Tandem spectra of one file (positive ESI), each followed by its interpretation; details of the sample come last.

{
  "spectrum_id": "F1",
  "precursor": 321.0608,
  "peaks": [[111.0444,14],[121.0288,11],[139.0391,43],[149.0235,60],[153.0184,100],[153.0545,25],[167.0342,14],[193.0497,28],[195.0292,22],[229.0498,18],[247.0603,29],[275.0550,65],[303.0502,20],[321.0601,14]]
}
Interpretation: [M+H]+ of C15H12O8; best candidate, uncertain: Dihydromyricetin, O=C1c2c(O)cc(O)cc2OC(c2cc(O)c(O)c(O)c2)C1O. Likely class: Flavonoids. CE 27.5.
Fragment ions: 111.0444 C6H7O2+; 121.0288 C7H5O2+; 139.0391 C7H7O3+ (loss of C8H6O5); 149.0235 C8H5O3+ (loss of C7H8O5); 153.0184 C7H5O4+ (loss of C8H8O4); 153.0545 C8H9O3+ (loss of C7H4O5); 167.0342 C8H7O4+ (loss of C7H6O4); 193.0497 C10H9O4+ (loss of C5H4O4); 195.0292 C9H7O5+ (loss of C6H6O3); 229.0498 C13H9O4+ (loss of C2H4O4); 247.0603 C13H11O5+ (loss of C2H2O3); 275.0550 C14H11O6+ (loss of CH2O2); 303.0502 C15H11O7+ (loss of H2O); 321.0601 C15H13O8+ (precursor)
Candidates for C15H12O8 [M+H]+, with the chance of each: Dihydromyricetin, O=C1c2c(O)cc(O)cc2OC(c2cc(O)c(O)c(O)c2)C1O (0.63); O=C1C(O)c2c(O)cc(O)cc2OC1c1ccc(O)c(O)c1O (0.15); O=C1c2c(O)cc(O)cc2OC(c2cc(O)c(O)cc2O)C1O (0.05); O=C1c2c(O)cc(O)cc2OC(c2c(O)cc(O)cc2O)C1O (0.05); not listed (0.12)

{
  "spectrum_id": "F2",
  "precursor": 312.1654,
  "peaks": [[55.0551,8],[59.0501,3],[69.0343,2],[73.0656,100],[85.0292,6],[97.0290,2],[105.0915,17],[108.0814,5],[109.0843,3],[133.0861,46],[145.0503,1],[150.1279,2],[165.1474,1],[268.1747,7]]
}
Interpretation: Ion C12H26NO8+, likely [M+NH4]+ of C12H22O8; structure open. CE 27.5.
Fragment ions: 55.0551 C4H7+; 73.0656 C4H9O+; 85.0292 C4H5O2+; 105.0915 C5H13O2+; 133.0861 C6H13O3+ (loss of C6H13NO5)

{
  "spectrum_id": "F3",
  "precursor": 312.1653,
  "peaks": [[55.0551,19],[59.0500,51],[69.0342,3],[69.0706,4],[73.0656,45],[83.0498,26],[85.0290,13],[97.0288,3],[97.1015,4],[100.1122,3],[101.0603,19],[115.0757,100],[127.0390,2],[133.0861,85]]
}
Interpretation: Ion C12H26NO8+, likely [M+NH4]+ of C12H22O8; structure open. CE 27.5.
Fragment ions: 55.0551 C4H7+; 59.0500 C3H7O+; 69.0706 C5H9+; 73.0656 C4H9O+; 83.0498 C5H7O+; 85.0290 C4H5O2+; 101.0603 C5H9O2+; 115.0757 C6H11O2+ (loss of C6H15NO6); 133.0861 C6H13O3+ (loss of C6H13NO5)

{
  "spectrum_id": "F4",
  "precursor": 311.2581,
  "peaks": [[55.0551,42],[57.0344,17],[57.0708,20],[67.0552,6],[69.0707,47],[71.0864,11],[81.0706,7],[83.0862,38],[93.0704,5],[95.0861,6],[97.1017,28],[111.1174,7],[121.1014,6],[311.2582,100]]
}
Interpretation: A weak lead: MG 16:1, C19H36O4, [M+H-H2O]+. CE 27.5.
Fragment ions: 55.0551 C4H7+; 57.0344 C3H5O+; 57.0708 C4H9+; 67.0552 C5H7+; 69.0707 C5H9+; 71.0864 C5H11+; 81.0706 C6H9+; 83.0862 C6H11+; 93.0704 C7H9+; 95.0861 C7H11+; 97.1017 C7H13+; 111.1174 C8H15+; 121.1014 C9H13+ (loss of C10H22O3); 311.2582 C19H35O3+ (precursor)

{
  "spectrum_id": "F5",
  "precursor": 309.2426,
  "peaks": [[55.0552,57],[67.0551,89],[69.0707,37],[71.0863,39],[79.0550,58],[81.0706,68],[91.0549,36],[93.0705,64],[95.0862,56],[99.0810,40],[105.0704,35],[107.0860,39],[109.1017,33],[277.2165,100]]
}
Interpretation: A weak lead: FA 18:3;O methyl ester, C19H32O3, [M+H]+. CE 27.5.
Fragment ions: 55.0552 C4H7+; 67.0551 C5H7+; 69.0707 C5H9+; 71.0863 C5H11+; 79.0550 C6H7+; 81.0706 C6H9+; 91.0549 C7H7+; 93.0705 C7H9+; 95.0862 C7H11+; 99.0810 C6H11O+; 105.0704 C8H9+; 107.0860 C8H11+; 109.1017 C8H13+; 277.2165 C18H29O2+ (loss of CH4O)

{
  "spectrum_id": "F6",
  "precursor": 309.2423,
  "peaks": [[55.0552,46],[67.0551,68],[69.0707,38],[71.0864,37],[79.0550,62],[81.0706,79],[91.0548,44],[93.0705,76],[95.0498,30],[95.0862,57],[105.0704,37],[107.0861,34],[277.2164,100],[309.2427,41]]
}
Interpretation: A weak lead: FA 18:3;O methyl ester, C19H32O3, [M+H]+. CE 27.5.
Fragment ions: 55.0552 C4H7+; 67.0551 C5H7+; 69.0707 C5H9+; 71.0864 C5H11+; 79.0550 C6H7+; 81.0706 C6H9+; 91.0548 C7H7+; 93.0705 C7H9+; 95.0498 C6H7O+; 95.0862 C7H11+; 105.0704 C8H9+; 107.0861 C8H11+; 277.2164 C18H29O2+ (loss of CH4O); 309.2427 C19H33O3+ (precursor)

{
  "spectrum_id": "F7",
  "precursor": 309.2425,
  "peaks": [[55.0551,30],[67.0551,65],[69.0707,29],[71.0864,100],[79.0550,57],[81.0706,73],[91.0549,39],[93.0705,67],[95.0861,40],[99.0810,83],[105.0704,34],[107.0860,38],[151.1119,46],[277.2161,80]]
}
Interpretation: A weak lead: FA 18:3;O methyl ester, C19H32O3, [M+H]+. CE 27.5.
Fragment ions: 55.0551 C4H7+; 67.0551 C5H7+; 69.0707 C5H9+; 71.0864 C5H11+; 79.0550 C6H7+; 81.0706 C6H9+; 91.0549 C7H7+; 93.0705 C7H9+; 95.0861 C7H11+; 99.0810 C6H11O+; 105.0704 C8H9+; 107.0860 C8H11+; 151.1119 C10H15O+ (loss of C9H18O2); 277.2161 C18H29O2+ (loss of CH4O)

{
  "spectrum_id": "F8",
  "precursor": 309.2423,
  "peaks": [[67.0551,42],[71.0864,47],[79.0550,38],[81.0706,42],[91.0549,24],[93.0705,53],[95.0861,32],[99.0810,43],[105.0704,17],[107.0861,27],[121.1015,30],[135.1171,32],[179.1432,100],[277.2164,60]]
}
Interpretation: A weak lead: FA 18:3;O methyl ester, C19H32O3, [M+H]+. CE 27.5.
Fragment ions: 67.0551 C5H7+; 71.0864 C5H11+; 79.0550 C6H7+; 81.0706 C6H9+; 91.0549 C7H7+; 93.0705 C7H9+; 95.0861 C7H11+; 99.0810 C6H11O+; 105.0704 C8H9+; 107.0861 C8H11+; 121.1015 C9H13+ (loss of C10H20O3); 135.1171 C10H15+ (loss of C9H18O3); 179.1432 C12H19O+ (loss of C7H14O2); 277.2164 C18H29O2+ (loss of CH4O)

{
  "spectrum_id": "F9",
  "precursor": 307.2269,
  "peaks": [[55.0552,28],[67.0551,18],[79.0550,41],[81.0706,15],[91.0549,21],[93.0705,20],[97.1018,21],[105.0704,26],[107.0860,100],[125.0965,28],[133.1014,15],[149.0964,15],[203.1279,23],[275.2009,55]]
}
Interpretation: A weak lead: FA 18:4;O methyl ester, C19H30O3, [M+H]+. CE 27.5.
Fragment ions: 55.0552 C4H7+; 67.0551 C5H7+; 79.0550 C6H7+; 81.0706 C6H9+; 91.0549 C7H7+; 93.0705 C7H9+; 97.1018 C7H13+; 105.0704 C8H9+; 107.0860 C8H11+; 125.0965 C8H13O+ (loss of C11H18O2); 133.1014 C10H13+ (loss of C9H18O3); 149.0964 C10H13O+ (loss of C9H18O2); 275.2009 C18H27O2+ (loss of CH4O)

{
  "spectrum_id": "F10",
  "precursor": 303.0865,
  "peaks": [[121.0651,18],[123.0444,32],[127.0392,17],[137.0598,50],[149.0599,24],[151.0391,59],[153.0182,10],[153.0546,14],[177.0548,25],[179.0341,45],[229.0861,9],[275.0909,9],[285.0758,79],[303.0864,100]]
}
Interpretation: [M+H]+ of C16H14O6; a weak lead is ferreirin, COc1ccc(C2COc3cc(O)cc(O)c3C2=O)c(O)c1 or something close to it. CE 27.5.
Fragment ions: 121.0651 C8H9O+ (loss of C8H6O5); 123.0444 C7H7O2+ (loss of C9H8O4); 127.0392 C6H7O3+ (loss of C10H8O3); 137.0598 C8H9O2+ (loss of C8H6O4); 149.0599 C9H9O2+ (loss of C7H6O4); 151.0391 C8H7O3+ (loss of C8H8O3); 153.0182 C7H5O4+ (loss of C9H10O2); 153.0546 C8H9O3+ (loss of C8H6O3); 177.0548 C10H9O3+ (loss of C6H6O3); 179.0341 C9H7O4+ (loss of C7H8O2); 229.0861 C14H13O3+ (loss of C2H2O3); 275.0909 C15H15O5+ (loss of CO); 285.0758 C16H13O5+ (loss of H2O); 303.0864 C16H15O6+ (precursor)
Candidates for C16H14O6 [M+H]+, with the chance of each: ferreirin, COc1ccc(C2COc3cc(O)cc(O)c3C2=O)c(O)c1 (0.15); not listed (0.85)

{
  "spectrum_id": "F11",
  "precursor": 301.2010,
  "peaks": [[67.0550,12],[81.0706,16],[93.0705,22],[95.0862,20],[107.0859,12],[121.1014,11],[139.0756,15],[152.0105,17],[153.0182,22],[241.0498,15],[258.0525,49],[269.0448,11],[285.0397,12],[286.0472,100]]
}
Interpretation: Tentative composition C16H29O5+. The call may need more than this one scan. CE 27.5.

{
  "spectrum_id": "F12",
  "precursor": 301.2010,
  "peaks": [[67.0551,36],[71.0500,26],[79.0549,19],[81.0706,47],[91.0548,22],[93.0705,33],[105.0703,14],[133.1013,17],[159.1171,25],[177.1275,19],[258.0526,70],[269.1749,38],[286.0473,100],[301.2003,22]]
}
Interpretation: Tentative composition C16H29O5+. CE 27.5.
Fragment ions: 67.0551 C5H7+; 71.0500 C4H7O+; 79.0549 C6H7+; 81.0706 C6H9+; 91.0548 C7H7+; 93.0705 C7H9+; 105.0703 C8H9+ (loss of C8H20O5); 133.1013 C10H13+ (loss of C6H16O5); 159.1171 C12H15+ (loss of C4H14O5); 269.1749 C15H25O4+ (loss of CH4O); 301.2003 C16H29O5+ (precursor)

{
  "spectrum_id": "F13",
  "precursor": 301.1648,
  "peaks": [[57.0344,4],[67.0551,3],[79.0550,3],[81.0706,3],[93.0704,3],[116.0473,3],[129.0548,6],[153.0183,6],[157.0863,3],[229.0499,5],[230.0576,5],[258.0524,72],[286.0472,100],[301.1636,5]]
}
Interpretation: Tentative composition C15H25O6+. The call may need more than this one scan. CE 27.5.

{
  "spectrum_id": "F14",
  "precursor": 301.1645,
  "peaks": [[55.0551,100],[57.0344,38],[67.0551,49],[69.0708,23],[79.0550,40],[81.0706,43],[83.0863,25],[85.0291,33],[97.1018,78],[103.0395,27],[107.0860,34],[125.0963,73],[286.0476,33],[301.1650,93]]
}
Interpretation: [M+H]+ of C15H24O6; best candidate, uncertain: bis(oxiran-2-ylmethyl) nonanedioate, O=C(CCCCCCCC(=O)OCC1CO1)OCC1CO1. CE 27.5.
Fragment ions: 55.0551 C4H7+; 57.0344 C3H5O+; 67.0551 C5H7+; 69.0708 C5H9+; 79.0550 C6H7+; 81.0706 C6H9+; 83.0863 C6H11+; 85.0291 C4H5O2+; 97.1018 C7H13+; 103.0395 C4H7O3+ (loss of C11H18O3); 107.0860 C8H11+ (loss of C7H14O6); 125.0963 C8H13O+ (loss of C7H12O5); 301.1650 C15H25O6+ (precursor)
Candidates for C15H24O6 [M+H]+, with the chance of each: bis(oxiran-2-ylmethyl) nonanedioate, O=C(CCCCCCCC(=O)OCC1CO1)OCC1CO1 (0.51); not listed (0.49)

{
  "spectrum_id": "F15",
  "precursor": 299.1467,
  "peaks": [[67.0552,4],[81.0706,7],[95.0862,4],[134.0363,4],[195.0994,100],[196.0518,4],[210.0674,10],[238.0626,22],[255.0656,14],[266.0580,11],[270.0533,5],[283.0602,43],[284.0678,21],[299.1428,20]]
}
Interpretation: Tentative composition C13H24NaO6+. The call may need more than this one scan. CE 27.5.

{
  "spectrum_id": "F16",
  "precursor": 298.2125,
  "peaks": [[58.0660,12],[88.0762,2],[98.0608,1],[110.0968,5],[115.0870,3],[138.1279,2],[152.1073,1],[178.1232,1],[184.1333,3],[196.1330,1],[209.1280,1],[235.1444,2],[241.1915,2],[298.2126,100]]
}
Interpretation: Ion C15H28N3O3+, likely [M+H]+ of C15H27N3O3; structure open. CE 27.5.
Fragment ions: 58.0660 C3H8N+; 88.0762 C4H10NO+; 98.0608 C5H8NO+; 110.0968 C7H12N+ (loss of C8H16N2O3); 115.0870 C5H11N2O+ (loss of C10H17NO2); 138.1279 C9H16N+ (loss of C6H12N2O3); 152.1073 C9H14NO+ (loss of C6H14N2O2); 178.1232 C11H16NO+ (loss of C4H12N2O2); 184.1333 C10H18NO2+ (loss of C5H10N2O); 196.1330 C11H18NO2+ (loss of C4H10N2O); 209.1280 C11H17N2O2+ (loss of C4H11NO); 235.1444 C13H19N2O2+ (loss of C2H9NO); 241.1915 C13H25N2O2+ (loss of C2H3NO); 298.2126 C15H28N3O3+ (precursor)

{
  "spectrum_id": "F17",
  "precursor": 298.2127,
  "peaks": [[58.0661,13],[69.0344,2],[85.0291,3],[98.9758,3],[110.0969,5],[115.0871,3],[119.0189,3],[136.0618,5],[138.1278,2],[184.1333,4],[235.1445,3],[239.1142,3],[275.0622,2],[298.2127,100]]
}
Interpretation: Small ions: 138.1278 C9H16N+, 115.0871 C5H11N2O+, 110.0969 C7H12N+, 85.0291 C4H5O2+. Formula: undetermined. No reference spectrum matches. CE 27.5.

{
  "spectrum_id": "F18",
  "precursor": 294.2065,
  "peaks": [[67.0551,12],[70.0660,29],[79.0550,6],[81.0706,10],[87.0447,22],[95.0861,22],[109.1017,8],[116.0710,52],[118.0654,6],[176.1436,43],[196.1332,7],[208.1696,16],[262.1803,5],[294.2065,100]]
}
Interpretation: Ion C17H28NO3+, likely [M+H]+ of C17H27NO3; structure open. CE 27.5.
Fragment ions: 67.0551 C5H7+; 70.0660 C4H8N+; 79.0550 C6H7+; 81.0706 C6H9+; 87.0447 C4H7O2+; 95.0861 C7H11+ (loss of C10H17NO3); 109.1017 C8H13+ (loss of C9H15NO3); 116.0710 C5H10NO2+ (loss of C12H18O); 118.0654 C8H8N+ (loss of C9H20O3); 176.1436 C12H18N+ (loss of C5H10O3); 196.1332 C11H18NO2+ (loss of C6H10O); 208.1696 C13H22NO+ (loss of C4H6O2); 262.1803 C16H24NO2+ (loss of CH4O); 294.2065 C17H28NO3+ (precursor)

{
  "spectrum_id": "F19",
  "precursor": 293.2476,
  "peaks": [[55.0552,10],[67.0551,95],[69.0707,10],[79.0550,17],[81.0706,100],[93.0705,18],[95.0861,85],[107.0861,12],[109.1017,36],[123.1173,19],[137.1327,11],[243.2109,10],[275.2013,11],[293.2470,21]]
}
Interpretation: A weak lead: FA 18:3 methyl ester, C19H32O2, [M+H]+. CE 27.5.
Fragment ions: 55.0552 C4H7+; 67.0551 C5H7+; 69.0707 C5H9+; 79.0550 C6H7+; 81.0706 C6H9+; 93.0705 C7H9+; 95.0861 C7H11+ (loss of C12H22O2); 107.0861 C8H11+ (loss of C11H22O2); 109.1017 C8H13+ (loss of C11H20O2); 123.1173 C9H15+ (loss of C10H18O2); 137.1327 C10H17+ (loss of C9H16O2); 243.2109 C18H27+ (loss of CH6O2); 293.2470 C19H33O2+ (precursor)

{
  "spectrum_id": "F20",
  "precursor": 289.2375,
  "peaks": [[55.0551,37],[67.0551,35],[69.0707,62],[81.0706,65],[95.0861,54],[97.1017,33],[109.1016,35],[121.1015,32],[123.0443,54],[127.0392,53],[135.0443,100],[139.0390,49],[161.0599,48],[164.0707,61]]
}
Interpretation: Small ions: 97.1017 C7H13+. Formula: undetermined. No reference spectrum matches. CE 27.5.

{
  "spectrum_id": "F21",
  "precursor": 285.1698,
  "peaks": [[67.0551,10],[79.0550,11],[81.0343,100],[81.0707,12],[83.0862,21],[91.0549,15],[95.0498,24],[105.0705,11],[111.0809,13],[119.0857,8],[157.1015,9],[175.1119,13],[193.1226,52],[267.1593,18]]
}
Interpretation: Ion C15H25O5+, likely [M+H]+ of C15H24O5; structure open. Likely class: Fatty Acyls. CE 27.5.
Fragment ions: 67.0551 C5H7+; 79.0550 C6H7+; 81.0343 C5H5O+; 81.0707 C6H9+; 83.0862 C6H11+; 91.0549 C7H7+ (loss of C8H18O5); 95.0498 C6H7O+ (loss of C9H18O4); 105.0705 C8H9+ (loss of C7H16O5); 111.0809 C7H11O+ (loss of C8H14O4); 119.0857 C9H11+ (loss of C6H14O5); 157.1015 C12H13+ (loss of C3H12O5); 175.1119 C12H15O+ (loss of C3H10O4); 193.1226 C12H17O2+ (loss of C3H8O3); 267.1593 C15H23O4+ (loss of H2O)
Candidates for C15H24O5 [M+H]+, with the chance of each: O=C(CCCCCCCc1ccco1)OCC(O)CO (in silico) (0.11); CCC=CCC1C(=O)CCC1CC(=O)OCC(O)CO (0.10); not listed (0.79)

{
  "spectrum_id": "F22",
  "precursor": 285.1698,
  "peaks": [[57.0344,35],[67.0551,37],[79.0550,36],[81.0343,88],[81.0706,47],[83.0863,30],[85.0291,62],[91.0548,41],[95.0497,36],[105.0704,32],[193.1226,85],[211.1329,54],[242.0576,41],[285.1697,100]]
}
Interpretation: Ion C15H25O5+, likely [M+H]+ of C15H24O5; structure open. Likely class: Fatty Acyls. CE 27.5.
Fragment ions: 57.0344 C3H5O+; 67.0551 C5H7+; 79.0550 C6H7+; 81.0343 C5H5O+; 81.0706 C6H9+; 83.0863 C6H11+; 85.0291 C4H5O2+; 91.0548 C7H7+ (loss of C8H18O5); 95.0497 C6H7O+ (loss of C9H18O4); 105.0704 C8H9+ (loss of C7H16O5); 193.1226 C12H17O2+ (loss of C3H8O3); 211.1329 C12H19O3+ (loss of C3H6O2); 285.1697 C15H25O5+ (precursor)
Candidates for C15H24O5 [M+H]+, with the chance of each: O=C(CCCCCCCc1ccco1)OCC(O)CO (in silico) (0.11); CCC=CCC1C(=O)CCC1CC(=O)OCC(O)CO (0.10); not listed (0.79)

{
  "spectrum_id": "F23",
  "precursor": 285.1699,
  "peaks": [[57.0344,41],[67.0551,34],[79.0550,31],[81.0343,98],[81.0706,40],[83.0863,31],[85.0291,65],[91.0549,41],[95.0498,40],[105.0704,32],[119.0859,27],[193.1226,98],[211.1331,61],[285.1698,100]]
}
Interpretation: Ion C15H25O5+, likely [M+H]+ of C15H24O5; structure open. Likely class: Fatty Acyls. CE 27.5.
Fragment ions: 57.0344 C3H5O+; 67.0551 C5H7+; 79.0550 C6H7+; 81.0343 C5H5O+; 81.0706 C6H9+; 83.0863 C6H11+; 85.0291 C4H5O2+; 91.0549 C7H7+ (loss of C8H18O5); 95.0498 C6H7O+ (loss of C9H18O4); 105.0704 C8H9+ (loss of C7H16O5); 119.0859 C9H11+ (loss of C6H14O5); 193.1226 C12H17O2+ (loss of C3H8O3); 211.1331 C12H19O3+ (loss of C3H6O2); 285.1698 C15H25O5+ (precursor)
Candidates for C15H24O5 [M+H]+, with the chance of each: O=C(CCCCCCCc1ccco1)OCC(O)CO (in silico) (0.11); CCC=CCC1C(=O)CCC1CC(=O)OCC(O)CO (0.10); not listed (0.79)

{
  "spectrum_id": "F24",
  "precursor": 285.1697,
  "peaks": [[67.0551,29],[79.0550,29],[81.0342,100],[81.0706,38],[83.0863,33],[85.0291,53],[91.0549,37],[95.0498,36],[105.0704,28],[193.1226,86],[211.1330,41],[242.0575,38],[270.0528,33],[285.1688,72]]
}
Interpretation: Ion C15H25O5+, likely [M+H]+ of C15H24O5; structure open. Likely class: Fatty Acyls. CE 27.5.
Fragment ions: 67.0551 C5H7+; 79.0550 C6H7+; 81.0342 C5H5O+; 81.0706 C6H9+; 83.0863 C6H11+; 85.0291 C4H5O2+; 91.0549 C7H7+ (loss of C8H18O5); 95.0498 C6H7O+ (loss of C9H18O4); 105.0704 C8H9+ (loss of C7H16O5); 193.1226 C12H17O2+ (loss of C3H8O3); 211.1330 C12H19O3+ (loss of C3H6O2); 285.1688 C15H25O5+ (precursor)
Candidates for C15H24O5 [M+H]+, with the chance of each: O=C(CCCCCCCc1ccco1)OCC(O)CO (in silico) (0.11); CCC=CCC1C(=O)CCC1CC(=O)OCC(O)CO (0.10); not listed (0.79)

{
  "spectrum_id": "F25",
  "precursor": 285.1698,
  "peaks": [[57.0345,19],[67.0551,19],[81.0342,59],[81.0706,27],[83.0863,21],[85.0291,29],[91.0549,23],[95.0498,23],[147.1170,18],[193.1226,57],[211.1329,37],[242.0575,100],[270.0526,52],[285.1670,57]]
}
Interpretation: Ion C15H25O5+, likely [M+H]+ of C15H24O5; structure open. CE 27.5.
Fragment ions: 57.0345 C3H5O+; 67.0551 C5H7+; 81.0342 C5H5O+; 81.0706 C6H9+; 83.0863 C6H11+; 85.0291 C4H5O2+; 91.0549 C7H7+ (loss of C8H18O5); 95.0498 C6H7O+ (loss of C9H18O4); 147.1170 C11H15+ (loss of C4H10O5); 193.1226 C12H17O2+ (loss of C3H8O3); 211.1329 C12H19O3+ (loss of C3H6O2); 285.1670 C15H25O5+ (precursor)
Candidates for C15H24O5 [M+H]+, with the chance of each: CCC=CCC1C(=O)CCC1CC(=O)OCC(O)CO (0.11); O=C(CCCCCCCc1ccco1)OCC(O)CO (in silico) (0.03); not listed (0.86)

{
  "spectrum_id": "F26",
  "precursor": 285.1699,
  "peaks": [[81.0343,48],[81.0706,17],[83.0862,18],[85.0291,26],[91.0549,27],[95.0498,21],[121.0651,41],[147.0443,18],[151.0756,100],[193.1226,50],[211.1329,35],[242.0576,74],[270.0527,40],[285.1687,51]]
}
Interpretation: Ion C15H25O5+, likely [M+H]+ of C15H24O5; structure open. CE 27.5.
Fragment ions: 81.0343 C5H5O+; 81.0706 C6H9+; 83.0862 C6H11+; 85.0291 C4H5O2+; 91.0549 C7H7+ (loss of C8H18O5); 95.0498 C6H7O+ (loss of C9H18O4); 121.0651 C8H9O+ (loss of C7H16O4); 147.0443 C9H7O2+ (loss of C6H18O3); 151.0756 C9H11O2+ (loss of C6H14O3); 193.1226 C12H17O2+ (loss of C3H8O3); 211.1329 C12H19O3+ (loss of C3H6O2); 285.1687 C15H25O5+ (precursor)
Candidates for C15H24O5 [M+H]+, with the chance of each: CCC=CCC1C(=O)CCC1CC(=O)OCC(O)CO (0.11); O=C(CCCCCCCc1ccco1)OCC(O)CO (in silico) (0.03); not listed (0.86)

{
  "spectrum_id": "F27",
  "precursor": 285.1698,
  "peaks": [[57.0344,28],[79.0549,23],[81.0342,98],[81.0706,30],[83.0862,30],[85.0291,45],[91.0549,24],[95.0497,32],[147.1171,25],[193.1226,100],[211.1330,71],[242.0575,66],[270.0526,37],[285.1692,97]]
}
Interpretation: Ion C15H25O5+, likely [M+H]+ of C15H24O5; structure open. Likely class: Fatty Acyls. CE 27.5.
Fragment ions: 57.0344 C3H5O+; 79.0549 C6H7+; 81.0342 C5H5O+; 81.0706 C6H9+; 83.0862 C6H11+; 85.0291 C4H5O2+; 91.0549 C7H7+ (loss of C8H18O5); 95.0497 C6H7O+ (loss of C9H18O4); 147.1171 C11H15+ (loss of C4H10O5); 193.1226 C12H17O2+ (loss of C3H8O3); 211.1330 C12H19O3+ (loss of C3H6O2); 285.1692 C15H25O5+ (precursor)
Candidates for C15H24O5 [M+H]+, with the chance of each: O=C(CCCCCCCc1ccco1)OCC(O)CO (in silico) (0.11); CCC=CCC1C(=O)CCC1CC(=O)OCC(O)CO (0.10); not listed (0.79)

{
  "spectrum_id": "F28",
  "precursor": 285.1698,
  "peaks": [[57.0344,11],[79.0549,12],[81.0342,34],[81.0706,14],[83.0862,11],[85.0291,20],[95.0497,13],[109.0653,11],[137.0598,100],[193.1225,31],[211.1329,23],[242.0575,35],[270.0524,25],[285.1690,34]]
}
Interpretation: Ion C15H25O5+, likely [M+H]+ of C15H24O5; structure open. CE 27.5.
Fragment ions: 57.0344 C3H5O+; 79.0549 C6H7+; 81.0342 C5H5O+; 81.0706 C6H9+; 83.0862 C6H11+; 85.0291 C4H5O2+; 95.0497 C6H7O+ (loss of C9H18O4); 109.0653 C7H9O+ (loss of C8H16O4); 137.0598 C8H9O2+ (loss of C7H16O3); 193.1225 C12H17O2+ (loss of C3H8O3); 211.1329 C12H19O3+ (loss of C3H6O2); 285.1690 C15H25O5+ (precursor)
Candidates for C15H24O5 [M+H]+, with the chance of each: CCC=CCC1C(=O)CCC1CC(=O)OCC(O)CO (0.11); O=C(CCCCCCCc1ccco1)OCC(O)CO (in silico) (0.03); not listed (0.86)

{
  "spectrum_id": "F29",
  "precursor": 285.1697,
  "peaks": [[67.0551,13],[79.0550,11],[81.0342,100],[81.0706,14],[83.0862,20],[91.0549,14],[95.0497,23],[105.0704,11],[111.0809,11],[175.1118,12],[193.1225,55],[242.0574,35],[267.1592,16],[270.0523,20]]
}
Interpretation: Ion C15H25O5+, likely [M+H]+ of C15H24O5; structure open. CE 27.5.
Fragment ions: 67.0551 C5H7+; 79.0550 C6H7+; 81.0342 C5H5O+; 81.0706 C6H9+; 83.0862 C6H11+; 91.0549 C7H7+ (loss of C8H18O5); 95.0497 C6H7O+ (loss of C9H18O4); 105.0704 C8H9+ (loss of C7H16O5); 111.0809 C7H11O+ (loss of C8H14O4); 175.1118 C12H15O+ (loss of C3H10O4); 193.1225 C12H17O2+ (loss of C3H8O3); 267.1592 C15H23O4+ (loss of H2O)
Candidates for C15H24O5 [M+H]+, with the chance of each: O=C(CCCCCCCc1ccco1)OCC(O)CO (in silico) (0.11); CCC=CCC1C(=O)CCC1CC(=O)OCC(O)CO (0.10); not listed (0.79)

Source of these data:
Study organism: Robinia pseudoacacia
Instrument: Q Exactive
Title: Reference metabolome of Robinia pseudoacacia, several tissues, redundant spectra removed
